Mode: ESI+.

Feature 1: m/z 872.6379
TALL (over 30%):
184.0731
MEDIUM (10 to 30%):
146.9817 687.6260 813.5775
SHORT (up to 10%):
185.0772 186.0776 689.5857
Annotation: Likely formula C48H90NO10P ([M+H]+, ion C48H91NO10P+). Class: Glycerophospholipids. Confidence 0.75. tR 62.9 min.
Peaks:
- 184.0731: C5H15NO4P+
- 687.6260: C45H83O4+

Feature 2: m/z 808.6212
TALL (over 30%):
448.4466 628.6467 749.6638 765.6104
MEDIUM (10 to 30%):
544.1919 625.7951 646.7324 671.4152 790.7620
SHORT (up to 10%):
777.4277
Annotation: Composition C47H87NO7P+; not identified further. This scan alone may not settle the call. tR 62.5 min.

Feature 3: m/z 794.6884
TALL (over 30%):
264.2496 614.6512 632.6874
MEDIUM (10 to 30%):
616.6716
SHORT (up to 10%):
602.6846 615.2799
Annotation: Composition C48H92NO7+; not identified further. This scan alone may not settle the call. tR 62.2 min.

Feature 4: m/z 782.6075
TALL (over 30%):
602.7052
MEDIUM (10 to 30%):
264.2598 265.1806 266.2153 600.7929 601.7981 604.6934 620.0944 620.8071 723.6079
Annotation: Composition C45H85NO7P+; not identified further. This scan alone may not settle the call. Much of the strong signal is not assigned to this ion. tR 61.1 min.

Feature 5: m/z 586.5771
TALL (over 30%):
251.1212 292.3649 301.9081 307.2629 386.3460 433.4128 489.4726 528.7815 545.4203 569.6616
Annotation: Best ion formula, uncertain: C36H76NO4+. This scan alone may not settle the call. tR 63.7 min.

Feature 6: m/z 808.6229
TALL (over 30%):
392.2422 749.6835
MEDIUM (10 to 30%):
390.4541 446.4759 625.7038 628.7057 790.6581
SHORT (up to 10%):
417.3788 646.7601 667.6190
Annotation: Composition C47H87NO7P+; not identified further. This scan alone may not settle the call. Much of the strong signal is not assigned to this ion. tR 61.2 min.

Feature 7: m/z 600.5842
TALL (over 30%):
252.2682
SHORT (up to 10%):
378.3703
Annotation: Tentative formulas, best first: C37H79NO2P+, score 0.11. tR 62.6 min.

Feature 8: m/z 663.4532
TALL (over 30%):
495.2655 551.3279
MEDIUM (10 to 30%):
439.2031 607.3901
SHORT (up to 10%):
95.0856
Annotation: [M+H]+ of C42H63O4P, probably Tris(2,4-di-tert-butylphenyl)phosphate, CC(C)(C)c1ccc(OP(=O)(Oc2ccc(C(C)(C)C)cc2C(C)(C)C)Oc2ccc(C(C)(C)C)cc2C(C)(C)C)c(C(C)(C)C)c1. Class: Organic phosphoric acids and derivatives. Confidence 0.80. tR 64.0 min.
Peaks:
- 95.0856: C7H11+
- 439.2031: C26H32O4P+
- 495.2655: C30H40O4P+
- 551.3279: C34H48O4P+
- 607.3901: C38H56O4P+ (C4H8 lost)
Candidates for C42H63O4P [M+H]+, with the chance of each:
- Tris(2,4-di-tert-butylphenyl)phosphate, CC(C)(C)c1ccc(OP(=O)(Oc2ccc(C(C)(C)C)cc2C(C)(C)C)Oc2ccc(C(C)(C)C)cc2C(C)(C)C)c(C(C)(C)C)c1: 80%
- tris(3,5-ditert-butylphenyl) phosphate, CC(C)(C)c1cc(OP(=O)(Oc2cc(C(C)(C)C)cc(C(C)(C)C)c2)Oc2cc(C(C)(C)C)cc(C(C)(C)C)c2)cc(C(C)(C)C)c1: 4%
- something else: 16%

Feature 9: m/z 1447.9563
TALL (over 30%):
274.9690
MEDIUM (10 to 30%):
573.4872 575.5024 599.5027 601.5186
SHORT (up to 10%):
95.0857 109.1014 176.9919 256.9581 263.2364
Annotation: Best ion formula, uncertain: C79H142NaO17P2+. Confidence 0.66. tR 64.0 min.
Peaks:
- 95.0857: C7H11+
- 256.9581: C3H8NaO8P2+
- 263.2364: C18H31O+
- 274.9690: C3H10NaO9P2+

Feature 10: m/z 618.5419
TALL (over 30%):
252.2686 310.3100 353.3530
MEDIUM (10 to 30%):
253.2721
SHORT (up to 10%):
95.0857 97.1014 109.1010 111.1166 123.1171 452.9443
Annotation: Low-mass fragments fit 123.1171 C9H15+, 109.1010 C8H13+, 97.1014 C7H13+, 95.0857 C7H11+. tR 60.2 min.

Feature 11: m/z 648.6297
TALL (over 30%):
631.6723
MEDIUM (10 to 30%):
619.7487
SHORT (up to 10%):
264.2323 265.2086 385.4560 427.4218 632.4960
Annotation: Composition C42H82NO3+; not identified further. This scan alone may not settle the call. Much of the strong signal is not assigned to this ion. tR 61.5 min.

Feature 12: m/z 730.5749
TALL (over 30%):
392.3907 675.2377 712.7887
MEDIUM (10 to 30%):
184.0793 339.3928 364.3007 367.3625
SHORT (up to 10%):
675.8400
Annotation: Likely formula C41H80NO7P ([M+H]+, ion C41H81NO7P+). tR 60.9 min.

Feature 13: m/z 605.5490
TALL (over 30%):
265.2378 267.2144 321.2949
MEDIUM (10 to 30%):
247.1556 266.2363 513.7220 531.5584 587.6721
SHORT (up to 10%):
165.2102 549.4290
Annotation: Composition C39H73O4+; not identified further. This scan alone may not settle the call. tR 62.0 min.

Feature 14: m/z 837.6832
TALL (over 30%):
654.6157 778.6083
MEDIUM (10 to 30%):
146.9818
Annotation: Likely the lipid SM 42:1;O2 (C47H95N2O6P, [M+Na]+). Confidence 0.83. tR 63.6 min.
Peaks:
- 146.9818: C2H5NaO4P+
- 654.6157: C42H81NNaO2+
- 778.6083: C44H86NNaO6P+ (C3H9N lost)

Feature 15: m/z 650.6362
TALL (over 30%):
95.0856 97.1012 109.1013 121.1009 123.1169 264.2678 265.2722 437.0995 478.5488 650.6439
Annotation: A weak lead: Cer 42:2;O2, C42H81NO3, [M+H]+. The selected precursor is its M+2 isotope peak. Confidence 0.61. tR 62.7 min.

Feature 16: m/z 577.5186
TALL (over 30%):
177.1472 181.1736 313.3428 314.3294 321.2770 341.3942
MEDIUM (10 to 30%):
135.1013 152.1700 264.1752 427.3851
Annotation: Composition C37H69O4+; not identified further. This scan alone may not settle the call. tR 60.7 min.

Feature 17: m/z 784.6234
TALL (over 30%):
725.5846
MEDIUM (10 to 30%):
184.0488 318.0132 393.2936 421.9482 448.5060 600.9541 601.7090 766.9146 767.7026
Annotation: Composition C45H87NO7P+; not identified further. This scan alone may not settle the call. tR 63.3 min.

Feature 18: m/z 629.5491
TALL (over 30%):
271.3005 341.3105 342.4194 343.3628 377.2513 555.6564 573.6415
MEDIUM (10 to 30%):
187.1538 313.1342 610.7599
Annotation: Composition C41H73O4+; not identified further. This scan alone may not settle the call. Much of the strong signal is not assigned to this ion. tR 60.4 min.

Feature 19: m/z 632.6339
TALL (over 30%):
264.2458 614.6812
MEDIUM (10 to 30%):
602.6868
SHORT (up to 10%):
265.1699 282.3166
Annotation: Composition C42H82NO2+; not identified further. This scan alone may not settle the call. tR 61.2 min.

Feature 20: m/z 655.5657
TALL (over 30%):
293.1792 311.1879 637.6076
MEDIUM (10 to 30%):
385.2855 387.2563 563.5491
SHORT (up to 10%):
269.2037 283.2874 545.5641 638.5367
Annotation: Composition C43H75O4+; not identified further. This scan alone may not settle the call. Much of the strong signal is not assigned to this ion. tR 62.5 min.

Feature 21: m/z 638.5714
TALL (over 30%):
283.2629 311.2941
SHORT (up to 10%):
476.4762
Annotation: Likely formula C39H72O5 ([M+NH4]+, ion C39H76NO5+). Class: Glycerolipids. Confidence 0.80. tR 60.9 min.
Peaks:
- 283.2629: C18H35O2+
- 311.2941: C20H39O2+

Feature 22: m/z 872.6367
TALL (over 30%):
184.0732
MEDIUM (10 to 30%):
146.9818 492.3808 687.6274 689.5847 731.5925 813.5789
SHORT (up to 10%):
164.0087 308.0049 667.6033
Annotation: Likely formula C48H90NO10P ([M+H]+, ion C48H91NO10P+). Class: Glycerophospholipids. Confidence 0.75. tR 60.8 min.
Peaks:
- 184.0732: C5H15NO4P+
- 492.3808: C26H55NO5P+
- 667.6033: C45H79O3+
- 687.6274: C45H83O4+
- 731.5925: C42H84O7P+

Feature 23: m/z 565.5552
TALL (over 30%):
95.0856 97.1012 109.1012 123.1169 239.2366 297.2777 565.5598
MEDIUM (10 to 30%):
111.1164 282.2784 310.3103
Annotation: Tentative formulas, best first: C37H73O3+, score 0.78. If right, neutral C37H72O3, [M+H]+. Assuming C37H73O3+: main product ions: 297.2777 C19H37O2+, 239.2366 C16H31O+, 123.1169 C9H15+, 111.1164 C8H15+, 109.1012 C8H13+, 97.1012 C7H13+, 95.0856 C7H11+. tR 64.2 min.

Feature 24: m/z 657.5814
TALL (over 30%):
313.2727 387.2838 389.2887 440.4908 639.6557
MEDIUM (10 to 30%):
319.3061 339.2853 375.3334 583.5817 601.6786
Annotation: Best ion formula, uncertain: C43H77O4+. This scan alone may not settle the call. Much of the strong signal is not assigned to this ion. tR 63.1 min.

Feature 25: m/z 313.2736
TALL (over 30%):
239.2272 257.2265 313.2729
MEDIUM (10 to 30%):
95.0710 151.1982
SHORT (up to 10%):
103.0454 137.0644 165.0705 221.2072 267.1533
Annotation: Best ion formula, uncertain: C19H37O3+. This scan alone may not settle the call. tR 64.0 min.

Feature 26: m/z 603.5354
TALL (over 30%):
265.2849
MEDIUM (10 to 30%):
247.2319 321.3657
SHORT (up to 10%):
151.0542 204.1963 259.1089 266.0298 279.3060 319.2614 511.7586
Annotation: Best ion formula, uncertain: C39H71O4+. tR 61.5 min.

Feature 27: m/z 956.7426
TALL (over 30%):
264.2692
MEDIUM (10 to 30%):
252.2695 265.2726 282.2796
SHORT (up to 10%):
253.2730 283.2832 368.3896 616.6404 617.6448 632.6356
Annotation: A weak lead: Hex2Cer 42:1;O2, C54H103NO13, [M+H-H2O]+. Confidence 0.66. tR 61.1 min.
Peaks:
- 252.2695: C17H34N+
- 264.2692: C18H34N+
- 282.2796: C18H36NO+
- 368.3896: C24H50NO+
- 616.6404: C42H82NO+
- 632.6356: C42H82NO2+

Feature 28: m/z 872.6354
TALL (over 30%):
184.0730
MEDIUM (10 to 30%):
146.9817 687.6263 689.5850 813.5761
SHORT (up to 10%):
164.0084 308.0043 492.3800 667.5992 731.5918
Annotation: Likely formula C48H90NO10P ([M+H]+, ion C48H91NO10P+). Class: Glycerophospholipids. Confidence 0.75. tR 61.8 min.
Peaks:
- 184.0730: C5H15NO4P+
- 492.3800: C26H55NO5P+
- 687.6263: C45H83O4+

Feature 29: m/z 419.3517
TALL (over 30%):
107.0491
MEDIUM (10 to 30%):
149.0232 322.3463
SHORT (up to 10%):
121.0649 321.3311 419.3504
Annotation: Tentatively octadecyl 3-(4-hydroxyphenyl)propanoate, CCCCCCCCCCCCCCCCCCOC(=O)CCc1ccc(O)cc1 or a related isomer (C27H46O3, [M+H]+). Confidence 0.56. tR 60.7 min.
Peaks:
- 107.0491: C7H7O+
- 121.0649: C8H9O+
- 419.3504: C27H47O3+ (precursor)
Candidates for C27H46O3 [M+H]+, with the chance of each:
- octadecyl 3-(4-hydroxyphenyl)propanoate, CCCCCCCCCCCCCCCCCCOC(=O)CCc1ccc(O)cc1: 56%
- decyl 3-(3,5-ditert-butyl-4-hydroxyphenyl)propanoate, CCCCCCCCCCOC(=O)CCc1cc(C(C)(C)C)c(O)c(C(C)(C)C)c1: 4%
- something else: 40%

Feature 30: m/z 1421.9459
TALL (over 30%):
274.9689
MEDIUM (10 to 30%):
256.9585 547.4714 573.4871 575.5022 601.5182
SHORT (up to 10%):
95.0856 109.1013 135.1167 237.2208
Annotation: A weak lead: CL 68:5, C77H140O17P2, [M+Na]+. This ion alone may not settle the call. Confidence 0.50. tR 63.9 min.
Peaks:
- 95.0856: C7H11+
- 109.1013: C8H13+
- 237.2208: C16H29O+
- 256.9585: C3H8NaO8P2+
- 274.9689: C3H10NaO9P2+

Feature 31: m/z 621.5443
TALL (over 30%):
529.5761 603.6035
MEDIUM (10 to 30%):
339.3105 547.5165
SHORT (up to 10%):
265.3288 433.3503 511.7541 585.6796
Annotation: Composition C39H73O5+; not identified further. This scan alone may not settle the call. Much of the strong signal is not assigned to this ion. tR 60.3 min.

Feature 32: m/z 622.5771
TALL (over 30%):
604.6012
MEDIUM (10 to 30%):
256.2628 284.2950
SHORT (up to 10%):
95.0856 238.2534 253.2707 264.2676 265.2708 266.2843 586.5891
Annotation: Best ion formula, uncertain: C39H76NO4+. Much of the strong signal is not assigned to this ion. tR 61.3 min.

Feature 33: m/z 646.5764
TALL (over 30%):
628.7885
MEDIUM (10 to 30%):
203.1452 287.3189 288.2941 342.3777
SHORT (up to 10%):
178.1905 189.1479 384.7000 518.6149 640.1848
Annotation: Best ion formula, uncertain: C41H76NO4+. This scan alone may not settle the call. Much of the strong signal is not assigned to this ion. tR 60.4 min.

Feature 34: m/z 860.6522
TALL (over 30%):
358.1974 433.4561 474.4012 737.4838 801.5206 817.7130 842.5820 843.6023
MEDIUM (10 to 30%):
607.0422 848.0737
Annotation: Composition C51H91NO7P+; not identified further. This scan alone may not settle the call. tR 62.8 min.

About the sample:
Source: Homo sapiens
MS platform: LTQ Orbitrap Velos
Preparation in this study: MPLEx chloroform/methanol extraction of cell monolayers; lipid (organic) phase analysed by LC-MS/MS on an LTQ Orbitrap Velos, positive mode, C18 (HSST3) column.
Material: cultured lung cells, lipid extract
Treatment: mock infection
Method: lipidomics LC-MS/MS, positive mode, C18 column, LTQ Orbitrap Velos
Strain: Calu-3
Time: 36 h
Extract: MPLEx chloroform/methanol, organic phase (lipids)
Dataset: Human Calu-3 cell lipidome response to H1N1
Tags: omics, lipidomics, H7N9
